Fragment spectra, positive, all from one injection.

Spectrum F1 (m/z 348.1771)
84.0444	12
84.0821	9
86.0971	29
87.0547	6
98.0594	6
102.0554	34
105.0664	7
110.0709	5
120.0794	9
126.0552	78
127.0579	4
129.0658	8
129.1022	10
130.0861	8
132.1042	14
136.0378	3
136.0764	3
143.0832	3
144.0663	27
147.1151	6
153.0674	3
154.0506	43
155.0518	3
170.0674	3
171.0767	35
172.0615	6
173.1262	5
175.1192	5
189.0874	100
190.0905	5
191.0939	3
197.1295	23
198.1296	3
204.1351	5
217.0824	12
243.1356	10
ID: [M+H]+ of C14H25N3O7; a weak lead is Ser-Glu-Ile, CCC(C)C(NC(=O)C(CCC(=O)O)NC(=O)C(N)CO)C(=O)O or something close to it. RT 2.2 min.
Possible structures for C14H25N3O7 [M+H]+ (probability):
- Ser-Glu-Leu, CC(C)CC(NC(=O)C(CCC(=O)O)NC(=O)C(N)CO)C(=O)O: 12%
- Ser-Glu-Ile, CCC(C)C(NC(=O)C(CCC(=O)O)NC(=O)C(N)CO)C(=O)O: 10%
- not listed: 78%
Assigned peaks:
- m/z 243.1356 C11H19N2O4+
- m/z 217.0824 C8H13N2O5+
- m/z 204.1351 C8H18N3O3+
- m/z 197.1295 C10H17N2O2+
- m/z 189.0874 C7H13N2O4+
- m/z 172.0615 C7H10NO4+
- m/z 171.0767 C7H11N2O3+
- m/z 154.0506 C7H8NO3+
- m/z 144.0663 C6H10NO3+
- m/z 130.0861 C6H12NO2+
- m/z 129.1022 C6H13N2O+
- m/z 129.0658 C5H9N2O2+
- m/z 126.0552 C6H8NO2+
- m/z 110.0709 C5H8N3+
- m/z 105.0664 C3H9N2O2+
- m/z 102.0554 C4H8NO2+
- m/z 98.0594 C5H8NO+
- m/z 87.0547 C3H7N2O+
- m/z 86.0971 C5H12N+
- m/z 84.0444 C4H6NO+

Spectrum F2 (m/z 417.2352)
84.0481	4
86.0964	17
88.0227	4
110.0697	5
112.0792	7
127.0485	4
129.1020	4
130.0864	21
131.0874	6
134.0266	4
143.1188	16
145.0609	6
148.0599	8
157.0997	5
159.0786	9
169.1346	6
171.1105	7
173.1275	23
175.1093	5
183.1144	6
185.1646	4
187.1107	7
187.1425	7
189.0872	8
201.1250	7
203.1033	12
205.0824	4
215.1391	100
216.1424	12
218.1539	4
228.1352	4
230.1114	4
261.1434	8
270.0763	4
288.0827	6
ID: By mass alone: 169.1346 C9H17N2O+, 145.0609 C5H9N2O3+, 143.1188 C7H15N2O+, 86.0964 C5H12N+. RT 2.2 min.

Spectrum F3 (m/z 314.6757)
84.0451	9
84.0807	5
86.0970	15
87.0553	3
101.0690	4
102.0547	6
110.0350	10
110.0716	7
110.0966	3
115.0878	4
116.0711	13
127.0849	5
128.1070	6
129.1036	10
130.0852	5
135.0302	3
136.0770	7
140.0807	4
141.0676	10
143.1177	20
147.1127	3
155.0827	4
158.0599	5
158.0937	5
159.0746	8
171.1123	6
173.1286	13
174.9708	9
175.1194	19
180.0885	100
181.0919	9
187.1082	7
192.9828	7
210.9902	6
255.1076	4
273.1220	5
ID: By mass alone: 110.0716 C5H8N3+, 110.0350 C4H4N3O+, 102.0547 C4H8NO2+, 86.0970 C5H12N+, 84.0451 C4H6NO+. RT 2.2 min.

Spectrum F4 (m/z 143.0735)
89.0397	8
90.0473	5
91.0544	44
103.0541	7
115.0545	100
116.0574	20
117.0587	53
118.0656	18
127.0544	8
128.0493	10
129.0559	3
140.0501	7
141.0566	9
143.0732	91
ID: By mass alone: 128.0493 C9H6N+, 127.0544 C10H7+, 115.0545 C9H7+, 103.0541 C8H7+, 89.0397 C7H5+. RT 2.6 min.

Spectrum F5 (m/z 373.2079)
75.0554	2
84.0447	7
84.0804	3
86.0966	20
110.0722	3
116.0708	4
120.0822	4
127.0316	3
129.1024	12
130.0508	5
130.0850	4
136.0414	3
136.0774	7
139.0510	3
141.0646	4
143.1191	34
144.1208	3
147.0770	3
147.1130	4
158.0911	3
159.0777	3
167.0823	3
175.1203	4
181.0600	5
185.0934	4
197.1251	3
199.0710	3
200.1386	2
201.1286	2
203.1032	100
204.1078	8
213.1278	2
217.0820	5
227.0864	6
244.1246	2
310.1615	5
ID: Ion formula probably C16H29N4O6+. This ion alone may not settle the call. RT 3.0 min.
Assigned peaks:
- m/z 217.0820 C8H13N2O5+
- m/z 203.1032 C8H15N2O4+
- m/z 143.1191 C7H15N2O+
- m/z 130.0508 C5H8NO3+
- m/z 129.1024 C6H13N2O+
- m/z 116.0708 C5H10NO2+
- m/z 86.0966 C5H12N+
- m/z 84.0447 C4H6NO+

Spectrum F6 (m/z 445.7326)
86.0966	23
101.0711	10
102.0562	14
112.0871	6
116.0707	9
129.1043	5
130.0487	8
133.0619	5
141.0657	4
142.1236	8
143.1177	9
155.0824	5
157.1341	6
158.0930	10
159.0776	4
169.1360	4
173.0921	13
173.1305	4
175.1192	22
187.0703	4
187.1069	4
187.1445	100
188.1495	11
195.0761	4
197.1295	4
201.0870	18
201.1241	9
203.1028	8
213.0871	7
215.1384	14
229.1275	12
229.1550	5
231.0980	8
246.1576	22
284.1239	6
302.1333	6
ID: By mass alone: 173.0921 C7H13N2O3+, 158.0930 C6H12N3O2+, 157.1341 C8H17N2O+, 142.1236 C8H16NO+, 116.0707 C5H10NO2+, 112.0871 C5H10N3+, 101.0711 C4H9N2O+, 86.0966 C5H12N+. RT 3.0 min.

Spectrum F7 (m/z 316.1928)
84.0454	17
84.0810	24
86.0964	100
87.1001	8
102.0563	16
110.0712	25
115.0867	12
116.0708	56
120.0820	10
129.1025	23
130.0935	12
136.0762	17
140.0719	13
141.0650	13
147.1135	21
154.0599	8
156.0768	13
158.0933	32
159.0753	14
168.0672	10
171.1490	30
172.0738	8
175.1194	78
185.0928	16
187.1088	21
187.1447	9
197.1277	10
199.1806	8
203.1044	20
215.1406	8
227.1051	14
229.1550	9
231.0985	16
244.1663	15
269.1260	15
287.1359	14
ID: By mass alone: 140.0719 C7H10NO2+, 136.0762 C8H10NO+, 120.0820 C8H10N+, 116.0708 C5H10NO2+, 115.0867 C5H11N2O+, 110.0712 C5H8N3+, 86.0964 C5H12N+, 84.0810 C5H10N+, 84.0454 C4H6NO+. RT 3.1 min.

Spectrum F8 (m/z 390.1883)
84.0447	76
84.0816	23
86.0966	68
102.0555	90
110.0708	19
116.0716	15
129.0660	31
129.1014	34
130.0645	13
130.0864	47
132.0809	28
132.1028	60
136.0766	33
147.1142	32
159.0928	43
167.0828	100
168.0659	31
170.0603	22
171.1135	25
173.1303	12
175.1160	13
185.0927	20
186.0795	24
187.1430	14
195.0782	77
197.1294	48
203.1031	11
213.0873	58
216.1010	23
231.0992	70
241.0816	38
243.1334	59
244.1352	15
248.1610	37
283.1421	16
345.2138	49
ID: [M+H]+ of C16H27N3O8; a weak lead is Glu-Glu-Ile, CCC(C)C(NC(=O)C(CCC(=O)O)NC(=O)C(N)CCC(=O)O)C(=O)O or something close to it. RT 3.1 min.
Possible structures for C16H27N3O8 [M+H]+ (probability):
- Glu-Glu-Leu, CC(C)CC(NC(=O)C(CCC(=O)O)NC(=O)C(N)CCC(=O)O)C(=O)O: 30%
- Glu-Glu-Ile, CCC(C)C(NC(=O)C(CCC(=O)O)NC(=O)C(N)CCC(=O)O)C(=O)O: 8%
- not listed: 62%
Assigned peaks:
- m/z 283.1421 C14H21NO5+•
- m/z 248.1610 C10H22N3O4+
- m/z 241.0816 C10H13N2O5+
- m/z 231.0992 C9H15N2O5+
- m/z 213.0873 C9H13N2O4+
- m/z 203.1031 C8H15N2O4+
- m/z 197.1294 C10H17N2O2+
- m/z 186.0795 C11H10N2O+•
- m/z 185.0927 C8H13N2O3+
- m/z 171.1135 C8H15N2O2+
- m/z 170.0603 C11H8NO+
- m/z 168.0659 C8H10NO3+
- m/z 167.0828 C8H11N2O2+
- m/z 159.0928 C10H11N2+
- m/z 147.1142 C6H15N2O2+
- m/z 136.0766 C8H10NO+
- m/z 132.1028 C6H14NO2+
- m/z 132.0809 C9H10N+
- m/z 130.0864 C6H12NO2+
- m/z 129.0660 C5H9N2O2+
- m/z 116.0716 C5H10NO2+
- m/z 110.0708 C5H8N3+
- m/z 102.0555 C4H8NO2+
- m/z 86.0966 C5H12N+
- m/z 84.0816 C5H10N+
- m/z 84.0447 C4H6NO+

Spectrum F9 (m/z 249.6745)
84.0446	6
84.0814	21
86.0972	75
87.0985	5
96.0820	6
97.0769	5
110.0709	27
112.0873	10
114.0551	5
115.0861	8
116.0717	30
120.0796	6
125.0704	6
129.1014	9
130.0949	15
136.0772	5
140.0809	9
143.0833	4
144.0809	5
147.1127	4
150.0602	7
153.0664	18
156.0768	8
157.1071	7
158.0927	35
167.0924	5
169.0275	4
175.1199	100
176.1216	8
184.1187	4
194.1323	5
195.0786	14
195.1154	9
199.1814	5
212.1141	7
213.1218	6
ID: Not annotated. RT 3.1 min.

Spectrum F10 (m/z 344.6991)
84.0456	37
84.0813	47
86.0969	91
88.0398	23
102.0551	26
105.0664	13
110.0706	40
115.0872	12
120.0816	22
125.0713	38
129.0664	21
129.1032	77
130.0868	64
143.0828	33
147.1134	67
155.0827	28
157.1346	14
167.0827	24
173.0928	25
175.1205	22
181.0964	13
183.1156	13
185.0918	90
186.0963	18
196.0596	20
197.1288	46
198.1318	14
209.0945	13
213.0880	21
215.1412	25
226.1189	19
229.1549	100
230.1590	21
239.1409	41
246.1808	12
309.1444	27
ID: By mass alone: 130.0868 C6H12NO2+, 129.1032 C6H13N2O+, 129.0664 C5H9N2O2+, 125.0713 C6H9N2O+, 120.0816 C8H10N+, 115.0872 C5H11N2O+, 105.0664 C3H9N2O2+, 102.0551 C4H8NO2+, 88.0398 C3H6NO2+, 86.0969 C5H12N+, 84.0813 C5H10N+. RT 3.1 min.

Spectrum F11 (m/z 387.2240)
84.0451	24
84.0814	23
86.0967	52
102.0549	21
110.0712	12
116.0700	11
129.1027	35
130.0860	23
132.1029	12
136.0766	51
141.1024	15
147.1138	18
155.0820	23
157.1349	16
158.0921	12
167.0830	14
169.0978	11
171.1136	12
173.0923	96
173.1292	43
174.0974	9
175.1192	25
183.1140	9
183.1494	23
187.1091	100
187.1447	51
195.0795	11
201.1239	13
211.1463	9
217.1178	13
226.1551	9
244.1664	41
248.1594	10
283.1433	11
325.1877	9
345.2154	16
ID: Ion formula probably C17H31N4O6+. RT 3.1 min.
Assigned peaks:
- m/z 345.2154 C15H29N4O5+ (loss of C2H2O)
- m/z 325.1877 C15H25N4O4+ (loss of C2H6O2)
- m/z 283.1433 C14H21NO5+•
- m/z 244.1664 C11H22N3O3+
- m/z 226.1551 C11H20N3O2+
- m/z 201.1239 C9H17N2O3+
- m/z 195.0795 C12H9N3+•
- m/z 187.1447 C9H19N2O2+
- m/z 187.1091 C8H15N2O3+
- m/z 183.1494 C10H19N2O+
- m/z 183.1140 C9H15N2O2+
- m/z 175.1192 C6H15N4O2+
- m/z 173.1292 C8H17N2O2+
- m/z 173.0923 C7H13N2O3+
- m/z 171.1136 C8H15N2O2+
- m/z 169.0978 C8H13N2O2+
- m/z 167.0830 C8H11N2O2+
- m/z 158.0921 C6H12N3O2+
- m/z 157.1349 C8H17N2O+
- m/z 155.0820 C7H11N2O2+
- m/z 147.1138 C6H15N2O2+
- m/z 141.1024 C7H13N2O+
- m/z 136.0766 C8H10NO+
- m/z 132.1029 C6H14NO2+
- m/z 130.0860 C6H12NO2+
- m/z 129.1027 C6H13N2O+
- m/z 110.0712 C5H8N3+
- m/z 102.0549 C4H8NO2+
- m/z 86.0967 C5H12N+
- m/z 84.0814 C5H10N+
- m/z 84.0451 C4H6NO+

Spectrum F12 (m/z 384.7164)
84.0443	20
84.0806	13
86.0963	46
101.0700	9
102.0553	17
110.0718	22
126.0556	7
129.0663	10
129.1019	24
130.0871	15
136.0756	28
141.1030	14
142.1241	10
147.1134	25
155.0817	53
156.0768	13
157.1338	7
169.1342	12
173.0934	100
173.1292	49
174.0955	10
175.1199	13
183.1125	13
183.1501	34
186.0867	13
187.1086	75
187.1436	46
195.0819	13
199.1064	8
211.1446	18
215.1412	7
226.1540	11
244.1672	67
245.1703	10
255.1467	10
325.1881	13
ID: By mass alone: 173.1292 C8H17N2O2+, 169.1342 C9H17N2O+, 156.0768 C6H10N3O2+, 147.1134 C6H15N2O2+, 141.1030 C7H13N2O+, 130.0871 C6H12NO2+, 129.0663 C5H9N2O2+, 126.0556 C6H8NO2+, 102.0553 C4H8NO2+, 86.0963 C5H12N+, 84.0806 C5H10N+, 84.0443 C4H6NO+. RT 3.1 min.

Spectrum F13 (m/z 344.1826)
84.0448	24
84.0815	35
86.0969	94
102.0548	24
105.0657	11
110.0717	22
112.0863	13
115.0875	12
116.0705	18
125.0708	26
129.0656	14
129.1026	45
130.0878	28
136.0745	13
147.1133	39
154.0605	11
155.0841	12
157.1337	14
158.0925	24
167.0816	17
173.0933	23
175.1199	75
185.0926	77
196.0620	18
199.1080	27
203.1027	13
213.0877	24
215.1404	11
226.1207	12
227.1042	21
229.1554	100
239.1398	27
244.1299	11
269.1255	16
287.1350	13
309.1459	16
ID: Ion formula probably C15H26N3O6+. RT 3.1 min.
Possible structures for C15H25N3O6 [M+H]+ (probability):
- Asp-Pro-Ile, CCC(C)C(NC(=O)C1CCCN1C(=O)C(N)CC(=O)O)C(=O)O: 16%
- Asp-Pro-Leu, CC(C)CC(NC(=O)C1CCCN1C(=O)C(N)CC(=O)O)C(=O)O: 3%
- not listed: 81%
Assigned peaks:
- m/z 309.1459 C15H21N2O5+ (loss of H2O + NH3)
- m/z 269.1255 C13H19NO5+•
- m/z 244.1299 C10H18N3O4+
- m/z 239.1398 C12H19N2O3+
- m/z 229.1554 C11H21N2O3+
- m/z 227.1042 C10H15N2O4+
- m/z 226.1207 C12H18O4+•
- m/z 215.1404 C10H19N2O3+
- m/z 213.0877 C9H13N2O4+
- m/z 203.1027 C8H15N2O4+
- m/z 199.1080 C9H15N2O3+
- m/z 196.0620 C9H10NO4+
- m/z 185.0926 C8H13N2O3+
- m/z 173.0933 C7H13N2O3+
- m/z 167.0816 C8H11N2O2+
- m/z 158.0925 C6H12N3O2+
- m/z 157.1337 C8H17N2O+
- m/z 147.1133 C6H15N2O2+
- m/z 129.1026 C6H13N2O+
- m/z 129.0656 C5H9N2O2+
- m/z 125.0708 C6H9N2O+
- m/z 116.0705 C5H10NO2+
- m/z 115.0875 C5H11N2O+
- m/z 110.0717 C5H8N3+
- m/z 105.0657 C3H9N2O2+
- m/z 102.0548 C4H8NO2+
- m/z 86.0969 C5H12N+
- m/z 84.0815 C5H10N+
- m/z 84.0448 C4H6NO+

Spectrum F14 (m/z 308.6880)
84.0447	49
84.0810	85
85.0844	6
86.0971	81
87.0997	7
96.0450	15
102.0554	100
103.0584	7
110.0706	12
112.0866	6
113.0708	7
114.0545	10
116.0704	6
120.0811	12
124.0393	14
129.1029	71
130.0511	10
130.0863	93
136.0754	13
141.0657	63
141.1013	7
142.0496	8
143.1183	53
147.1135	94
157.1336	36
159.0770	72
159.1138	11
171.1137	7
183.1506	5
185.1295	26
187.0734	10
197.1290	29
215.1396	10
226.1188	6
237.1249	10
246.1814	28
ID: By mass alone: 102.0554 C4H8NO2+, 96.0450 C5H6NO+, 86.0971 C5H12N+, 84.0810 C5H10N+, 84.0447 C4H6NO+. RT 3.2 min.

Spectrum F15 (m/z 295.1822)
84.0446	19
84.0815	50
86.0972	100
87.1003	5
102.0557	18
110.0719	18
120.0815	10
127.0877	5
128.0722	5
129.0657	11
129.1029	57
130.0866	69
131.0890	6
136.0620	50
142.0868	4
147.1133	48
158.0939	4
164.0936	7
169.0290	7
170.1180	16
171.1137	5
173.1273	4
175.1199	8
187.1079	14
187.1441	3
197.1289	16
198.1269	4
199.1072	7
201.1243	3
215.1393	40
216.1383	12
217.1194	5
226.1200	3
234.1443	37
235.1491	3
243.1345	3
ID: By mass alone: 147.1133 C6H15N2O2+, 129.1029 C6H13N2O+, 120.0815 C8H10N+, 102.0557 C4H8NO2+, 86.0972 C5H12N+, 84.0815 C5H10N+, 84.0446 C4H6NO+. RT 3.2 min.

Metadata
Sample origin: Kyphosus
MS platform: maXis
Extract: 50% MeOH/H2O
Material: gut digesta
Method: polar C18, ESI positive, DDA, maXis HD
Gut section: midgut 2
Data set: Fishgut Samples from Kona June 2019
